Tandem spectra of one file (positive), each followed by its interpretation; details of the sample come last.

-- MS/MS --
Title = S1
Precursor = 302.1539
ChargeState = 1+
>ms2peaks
• 105.0703 (100) (C8H9+)
• 198.0915 (56) (C13H12NO+)
• 302.1544 (38) (C21H20NO+ (precursor))
Interpretation: Likely formula C21H19NO ([M+H]+, ion C21H20NO+). Retention 10.0 min.

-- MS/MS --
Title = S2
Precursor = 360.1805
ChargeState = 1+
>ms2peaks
• 105.0339 (26) (C7H5O+)
• 121.1165 (3)
• 124.0011 (3)
• 155.1454 (3)
• 163.0754 (100) (C10H11O2+)
• 216.0893 (63)
• 267.9884 (4)
• 279.2321 (5)
• 300.9124 (3)
• 301.7034 (4)
Interpretation: Ion formula probably C20H26NO5+. Retention 10.1 min.

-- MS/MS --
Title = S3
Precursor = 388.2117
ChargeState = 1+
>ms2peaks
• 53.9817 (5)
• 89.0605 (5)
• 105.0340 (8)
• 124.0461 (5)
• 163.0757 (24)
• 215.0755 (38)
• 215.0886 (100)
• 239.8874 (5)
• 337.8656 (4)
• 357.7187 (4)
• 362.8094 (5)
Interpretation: Ion formula probably C22H30NO5+. A better scan would help confirm this. Some main peaks are unassigned, so the spectrum may be mixed. Retention 10.1 min.

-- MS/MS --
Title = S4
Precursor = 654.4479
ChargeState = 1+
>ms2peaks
• 52.0825 (5)
• 62.0670 (5)
• 64.8916 (6)
• 91.8825 (5)
• 100.8713 (6)
• 224.1922 (5)
• 240.1072 (5)
• 252.1650 (4)
• 259.0966 (19) (C15H15O4+)
• 271.0966 (11) (C16H15O4+)
• 273.1120 (100) (C16H17O4+)
• 311.2462 (6)
• 325.2120 (5) (C17H29N2O4+)
• 374.8007 (6)
• 376.1202 (5)
• 402.6502 (5)
• 423.2156 (7)
• 433.7580 (5)
• 440.2426 (8)
• 440.9288 (6)
• 441.5374 (5)
• 545.8478 (6)
• 545.8937 (7)
Interpretation: Ion formula probably C38H60N3O6+. This ion alone may not settle the call. Retention 10.2 min.

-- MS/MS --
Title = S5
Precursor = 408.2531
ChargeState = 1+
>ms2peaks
• 89.0602 (5)
• 105.0703 (100) (C8H9+)
• 121.0650 (5) (C8H9O+)
• 183.1017 (40) (C10H15O3+)
• 209.1328 (3)
• 219.9174 (3)
• 219.9303 (11)
• 287.1635 (5)
Interpretation: Ion formula probably C26H34NO3+. Retention 10.2 min.

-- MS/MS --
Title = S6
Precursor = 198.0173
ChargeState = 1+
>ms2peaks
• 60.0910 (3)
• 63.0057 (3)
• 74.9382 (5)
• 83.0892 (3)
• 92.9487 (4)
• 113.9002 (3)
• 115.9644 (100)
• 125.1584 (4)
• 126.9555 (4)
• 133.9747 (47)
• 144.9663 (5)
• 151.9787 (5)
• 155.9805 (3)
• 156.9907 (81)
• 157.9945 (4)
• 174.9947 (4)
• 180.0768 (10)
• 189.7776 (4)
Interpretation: Reads as inorganic or metal-containing ion. Retention 10.3 min.

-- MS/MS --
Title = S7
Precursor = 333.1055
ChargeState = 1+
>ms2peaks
• 107.0496 (22) (C7H7O+)
• 215.8234 (25)
• 227.0638 (100) (C13H11N2S+)
• 333.1061 (15) (C20H17N2OS+ (precursor))
Interpretation: Likely formula C20H16N2OS ([M+H]+, ion C20H17N2OS+). A better scan would help confirm this. Retention 10.4 min.
Ranked candidates for C20H16N2OS [M+H]+: 2-[[4-(1,3-benzothiazol-2-yl)anilino]methyl]phenol, Oc1ccccc1CNc1ccc(-c2nc3ccccc3s2)cc1 (0.07) | Oc1ccccc1CNc1ccccc1-c1nc2ccccc2s1 (in silico) (0.04) | other (0.89)

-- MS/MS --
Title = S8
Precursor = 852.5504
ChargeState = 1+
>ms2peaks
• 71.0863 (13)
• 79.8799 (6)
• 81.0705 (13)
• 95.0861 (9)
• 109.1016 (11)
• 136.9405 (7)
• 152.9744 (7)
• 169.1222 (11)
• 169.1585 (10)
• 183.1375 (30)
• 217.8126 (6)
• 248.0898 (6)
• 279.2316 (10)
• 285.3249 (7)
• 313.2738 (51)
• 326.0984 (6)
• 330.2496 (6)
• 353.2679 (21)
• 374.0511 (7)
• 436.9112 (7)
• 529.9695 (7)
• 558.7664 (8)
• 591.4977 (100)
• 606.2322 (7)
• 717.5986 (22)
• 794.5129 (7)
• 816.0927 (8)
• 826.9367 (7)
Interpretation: No annotation. Retention 10.4 min.

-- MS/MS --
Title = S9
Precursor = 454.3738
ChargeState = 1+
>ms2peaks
• 57.0707 (26) (C4H9+)
• 71.0862 (26) (C5H11+)
• 71.9082 (6)
• 85.1018 (22) (C6H13+)
• 89.0603 (100) (C4H9O2+)
• 100.8544 (6)
• 130.0864 (7)
• 133.0861 (52) (C6H13O3+)
• 138.1499 (7)
• 177.1122 (20) (C8H17O4+)
• 243.2326 (7) (C15H31O2+)
• 245.3004 (6)
• 283.1752 (14) (C12H27O7+)
• 296.3094 (6)
• 374.3201 (6)
• 437.3479 (52) (C23H49O7+ loss of NH3)
Interpretation: [M+NH4]+ of C23H48O7; a weak lead is CCCCCCCCCCCOCCOCCOCCOCCOCCOCCO or something close to it. Retention 10.5 min.
Ranked candidates for C23H48O7 [M+NH4]+: CCCCCCCCCCCOCCOCCOCCOCCOCCOCCO (0.66) | other (0.34)

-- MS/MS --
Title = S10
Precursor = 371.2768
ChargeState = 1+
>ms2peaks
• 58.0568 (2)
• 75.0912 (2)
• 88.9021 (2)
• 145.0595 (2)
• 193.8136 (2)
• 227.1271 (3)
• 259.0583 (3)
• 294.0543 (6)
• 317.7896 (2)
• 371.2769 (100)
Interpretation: Composition C19H40NaO5+; not identified further. This ion alone may not settle the call. Retention 10.5 min.

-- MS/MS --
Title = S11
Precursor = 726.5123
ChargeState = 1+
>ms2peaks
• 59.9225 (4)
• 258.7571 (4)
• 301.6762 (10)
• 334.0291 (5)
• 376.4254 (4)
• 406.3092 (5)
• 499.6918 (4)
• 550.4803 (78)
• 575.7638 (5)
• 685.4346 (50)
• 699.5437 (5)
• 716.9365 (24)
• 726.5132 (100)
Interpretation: Composition C38H73NNaO10+; not identified further. This ion alone may not settle the call. Retention 10.6 min.

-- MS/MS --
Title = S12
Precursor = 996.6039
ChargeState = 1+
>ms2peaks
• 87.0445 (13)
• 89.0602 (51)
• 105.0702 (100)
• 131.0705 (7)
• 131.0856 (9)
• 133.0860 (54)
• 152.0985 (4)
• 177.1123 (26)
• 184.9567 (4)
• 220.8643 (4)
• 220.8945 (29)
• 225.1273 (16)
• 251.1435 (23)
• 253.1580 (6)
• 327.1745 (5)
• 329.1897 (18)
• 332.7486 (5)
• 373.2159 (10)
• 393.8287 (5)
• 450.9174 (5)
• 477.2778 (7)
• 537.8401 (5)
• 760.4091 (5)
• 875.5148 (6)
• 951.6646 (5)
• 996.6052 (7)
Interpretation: Not annotated. Retention 10.6 min.

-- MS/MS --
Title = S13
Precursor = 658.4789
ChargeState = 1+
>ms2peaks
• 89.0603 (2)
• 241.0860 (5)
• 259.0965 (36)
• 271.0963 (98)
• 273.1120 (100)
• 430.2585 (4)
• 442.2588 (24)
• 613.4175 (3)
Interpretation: Ranked ion formulas (unconfirmed): C38H64N3O6+ 0.29. Retention 10.6 min.

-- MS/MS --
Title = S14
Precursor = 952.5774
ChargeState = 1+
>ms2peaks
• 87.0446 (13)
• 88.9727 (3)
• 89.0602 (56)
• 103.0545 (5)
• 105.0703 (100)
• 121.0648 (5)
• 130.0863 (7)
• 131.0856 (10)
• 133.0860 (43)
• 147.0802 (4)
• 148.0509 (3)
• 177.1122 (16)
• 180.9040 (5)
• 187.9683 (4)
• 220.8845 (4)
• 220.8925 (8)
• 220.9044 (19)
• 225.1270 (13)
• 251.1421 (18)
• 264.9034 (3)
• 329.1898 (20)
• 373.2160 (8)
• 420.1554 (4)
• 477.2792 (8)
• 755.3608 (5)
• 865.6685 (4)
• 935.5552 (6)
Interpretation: Not annotated. Retention 10.6 min.

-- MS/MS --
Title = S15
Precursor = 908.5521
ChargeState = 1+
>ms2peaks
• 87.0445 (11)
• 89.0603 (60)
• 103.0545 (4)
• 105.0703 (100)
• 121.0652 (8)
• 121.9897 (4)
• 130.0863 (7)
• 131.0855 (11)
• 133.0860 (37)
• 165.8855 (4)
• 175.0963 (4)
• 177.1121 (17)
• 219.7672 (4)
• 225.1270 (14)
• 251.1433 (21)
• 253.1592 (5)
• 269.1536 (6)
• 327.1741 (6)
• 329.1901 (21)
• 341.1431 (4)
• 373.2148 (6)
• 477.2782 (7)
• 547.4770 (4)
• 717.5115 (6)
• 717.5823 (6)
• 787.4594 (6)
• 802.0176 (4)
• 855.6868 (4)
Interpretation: Not annotated. Retention 10.6 min.

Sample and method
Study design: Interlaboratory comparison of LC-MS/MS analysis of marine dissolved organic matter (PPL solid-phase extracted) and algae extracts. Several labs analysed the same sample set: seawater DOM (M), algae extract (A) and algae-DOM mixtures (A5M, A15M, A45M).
Run type: pooled QC
Method: laboratory 8
Dataset: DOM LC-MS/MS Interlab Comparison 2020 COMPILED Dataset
